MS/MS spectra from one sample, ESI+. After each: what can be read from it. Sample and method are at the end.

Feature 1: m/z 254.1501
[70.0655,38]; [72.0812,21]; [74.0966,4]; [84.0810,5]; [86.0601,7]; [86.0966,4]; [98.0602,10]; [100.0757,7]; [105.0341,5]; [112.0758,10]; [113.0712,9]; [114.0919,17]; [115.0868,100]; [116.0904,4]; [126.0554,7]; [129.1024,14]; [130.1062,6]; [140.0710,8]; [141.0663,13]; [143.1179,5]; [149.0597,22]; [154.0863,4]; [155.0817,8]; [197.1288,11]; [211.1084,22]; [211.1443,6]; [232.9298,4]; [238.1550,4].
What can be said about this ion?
Best ion formula, uncertain: C12H20N3O3+. (p = 0.75). RT 82 s.
Assigned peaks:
  211.1443 C11H19N2O2+ (loss of HNCO)
  211.1084 C10H15N2O3+ (loss of C2H5N)
  197.1288 C10H17N2O2+ (loss of C2H3NO)
  155.0817 C7H11N2O2+ (loss of C5H9NO)
  154.0863 C8H12NO2+ (loss of C4H8N2O)
  149.0597 C9H9O2+ (loss of C3H11N3O)
  143.1179 C7H15N2O+ (loss of C5H5NO2)
  141.0663 C6H9N2O2+ (loss of C6H11NO)
  140.0710 C7H10NO2+ (loss of C5H10N2O)
  129.1024 C6H13N2O+ (loss of C6H7NO2)
  126.0554 C6H8NO2+ (loss of C6H12N2O)
  115.0868 C5H11N2O+ (loss of C7H9NO2)
  114.0919 C6H12NO+ (loss of C6H8N2O2)
  113.0712 C5H9N2O+ (loss of C7H11NO2)
  112.0758 C6H10NO+ (loss of C6H10N2O2)
  105.0341 C7H5O+ (loss of C5H15N3O2)
  100.0757 C5H10NO+ (loss of C7H10N2O2)
  98.0602 C5H8NO+ (loss of C7H12N2O2)
  86.0966 C5H12N+ (loss of C7H8N2O3)
  86.0601 C4H8NO+ (loss of C8H12N2O2)
  84.0810 C5H10N+ (loss of C7H10N2O3)
  74.0966 C4H12N+ (loss of C8H8N2O3)
  72.0812 C4H10N+ (loss of C8H10N2O3)
  70.0655 C4H8N+ (loss of C8H12N2O3)

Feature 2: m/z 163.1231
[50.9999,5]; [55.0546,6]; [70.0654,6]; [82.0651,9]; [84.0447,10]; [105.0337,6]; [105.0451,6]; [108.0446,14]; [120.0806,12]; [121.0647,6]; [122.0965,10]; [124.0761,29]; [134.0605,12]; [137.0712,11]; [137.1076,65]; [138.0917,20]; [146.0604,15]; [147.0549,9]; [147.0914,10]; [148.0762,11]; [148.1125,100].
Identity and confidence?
Ion formula C10H15N2+; adduct and structure open. RT 83 s.

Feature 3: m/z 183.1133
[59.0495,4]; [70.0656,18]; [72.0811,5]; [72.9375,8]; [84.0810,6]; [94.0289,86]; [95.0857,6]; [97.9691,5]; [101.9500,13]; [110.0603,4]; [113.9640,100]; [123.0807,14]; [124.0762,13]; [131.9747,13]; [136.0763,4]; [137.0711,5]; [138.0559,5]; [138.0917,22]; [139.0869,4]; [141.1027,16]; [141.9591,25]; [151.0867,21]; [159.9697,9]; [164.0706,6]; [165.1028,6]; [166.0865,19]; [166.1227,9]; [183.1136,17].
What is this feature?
Likely formula C9H14N2O2 ([M+H]+, ion C9H15N2O2+). A better scan would help confirm this. (p = 0.79). RT 82 s.
Assigned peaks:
  183.1136 C9H15N2O2+ (precursor)
  166.0865 C9H12NO2+ (loss of NH3)
  165.1028 C9H13N2O+ (loss of H2O)
  151.0867 C8H11N2O+ (loss of CH4O)
  141.1027 C7H13N2O+ (loss of C2H2O)
  139.0869 C7H11N2O+ (loss of C2H4O)
  138.0917 C8H12NO+ (loss of CH3NO)
  138.0559 C7H8NO2+ (loss of C2H7N)
  137.0711 C7H9N2O+ (loss of C2H6O)
  136.0763 C8H10NO+ (loss of CH5NO)
  124.0762 C7H10NO+ (loss of C2H5NO)
  123.0807 C8H11O+ (loss of CH4N2O)
  110.0603 C6H8NO+ (loss of C3H7NO)
  95.0857 C7H11+ (loss of C2H4N2O2)
  94.0289 C5H4NO+ (loss of C4H11NO)
  84.0810 C5H10N+ (loss of C4H5NO2)
  72.0811 C4H10N+ (loss of C5H5NO2)
  70.0656 C4H8N+ (loss of C5H7NO2)

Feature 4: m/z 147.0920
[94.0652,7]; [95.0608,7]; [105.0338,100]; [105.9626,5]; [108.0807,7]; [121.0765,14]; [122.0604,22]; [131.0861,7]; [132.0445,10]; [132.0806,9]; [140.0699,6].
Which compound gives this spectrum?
Best ion formula, uncertain: C9H11N2+. Another ion of the same compound would help confirm this. Much of the strong signal is not assigned to this ion. RT 84 s.

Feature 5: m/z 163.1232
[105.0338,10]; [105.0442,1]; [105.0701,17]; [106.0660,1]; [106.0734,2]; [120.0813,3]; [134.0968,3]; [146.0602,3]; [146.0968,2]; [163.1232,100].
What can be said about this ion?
Best ion formula, uncertain: C10H15N2+. (p = 0.69). RT 83 s.
Assigned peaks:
  163.1232 C10H15N2+ (precursor)
  146.0968 C10H12N+ (loss of NH3)
  134.0968 C9H12N+ (loss of CH3N)
  120.0813 C8H10N+ (loss of C2H5N)
  106.0660 C7H8N+ (loss of C3H7N)
  105.0701 C8H9+ (loss of C2H6N2)
  105.0442 C6H5N2+ (loss of C4H10)

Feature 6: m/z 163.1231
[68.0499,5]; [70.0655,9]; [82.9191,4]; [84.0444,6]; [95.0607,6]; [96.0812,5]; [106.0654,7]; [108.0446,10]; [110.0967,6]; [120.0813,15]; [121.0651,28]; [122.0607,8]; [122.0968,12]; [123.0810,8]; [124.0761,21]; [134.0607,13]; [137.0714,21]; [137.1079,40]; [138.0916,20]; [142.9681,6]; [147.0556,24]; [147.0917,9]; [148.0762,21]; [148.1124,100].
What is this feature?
Ion formula C10H15N2+; adduct and structure open. RT 84 s.

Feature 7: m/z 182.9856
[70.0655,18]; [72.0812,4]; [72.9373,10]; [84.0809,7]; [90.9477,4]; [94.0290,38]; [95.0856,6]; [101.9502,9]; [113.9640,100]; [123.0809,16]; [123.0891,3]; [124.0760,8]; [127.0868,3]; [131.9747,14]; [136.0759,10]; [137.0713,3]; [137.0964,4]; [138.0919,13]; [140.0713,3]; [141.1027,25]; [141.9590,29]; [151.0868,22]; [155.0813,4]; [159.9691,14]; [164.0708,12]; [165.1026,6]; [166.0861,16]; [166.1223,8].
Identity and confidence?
Reads as iron adduct ion (FeC5H7N2O2+). (p = 0.70). RT 83 s.

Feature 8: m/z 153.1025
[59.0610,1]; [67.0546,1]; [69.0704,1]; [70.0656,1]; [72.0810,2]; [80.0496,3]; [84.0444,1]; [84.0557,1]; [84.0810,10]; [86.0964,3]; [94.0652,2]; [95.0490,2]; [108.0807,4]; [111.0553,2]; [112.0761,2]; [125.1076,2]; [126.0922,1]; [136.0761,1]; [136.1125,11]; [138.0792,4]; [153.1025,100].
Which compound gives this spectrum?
Likely formula C8H12N2O ([M+H]+, ion C8H13N2O+). (p = 0.87). RT 82 s.
Assigned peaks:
  153.1025 C8H13N2O+ (precursor)
  138.0792 C7H10N2O+•
  136.0761 C8H10NO+ (loss of NH3)
  126.0922 C7H12NO+ (loss of HCN)
  125.1076 C7H13N2+ (loss of CO)
  112.0761 C6H10NO+ (loss of C2H3N)
  111.0553 C5H7N2O+ (loss of C3H6)
  108.0807 C7H10N+ (loss of CH3NO)
  95.0490 C6H7O+ (loss of C2H6N2)
  94.0652 C6H8N+ (loss of C2H5NO)
  86.0964 C5H12N+ (loss of C3HNO)
  84.0810 C5H10N+ (loss of C3H3NO)
  84.0444 C4H6NO+ (loss of C4H7N)
  80.0496 C5H6N+ (loss of C3H7NO)
  72.0810 C4H10N+ (loss of C4H3NO)
  70.0656 C4H8N+ (loss of C4H5NO)
  69.0704 C5H9+ (loss of C3H4N2O)
  67.0546 C5H7+ (loss of C3H6N2O)
  59.0610 C2H7N2+ (loss of C6H6O)

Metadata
Organism or sample type: Homo sapiens
Acquired on: Q Exactive
Run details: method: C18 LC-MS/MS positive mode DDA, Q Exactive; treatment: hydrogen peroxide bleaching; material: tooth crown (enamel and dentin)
Title: phase 3 300 human teeth samples
